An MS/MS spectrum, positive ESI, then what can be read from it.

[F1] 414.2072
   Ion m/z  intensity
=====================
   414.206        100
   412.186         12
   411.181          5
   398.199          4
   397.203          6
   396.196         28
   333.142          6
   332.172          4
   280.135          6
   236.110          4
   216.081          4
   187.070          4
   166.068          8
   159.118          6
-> Precursor loses H2O to 396.196. Fragments with one fitting formula: 159.118 C12H15+. tR 3.7 min.

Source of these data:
Source: Cyanobacteria
MS platform: maXis
Study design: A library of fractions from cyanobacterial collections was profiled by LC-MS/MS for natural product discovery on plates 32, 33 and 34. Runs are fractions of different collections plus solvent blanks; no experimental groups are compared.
Dataset: Cyanobacteria Plate 32 33 34
Tags: cyanobacterial extracts
Repository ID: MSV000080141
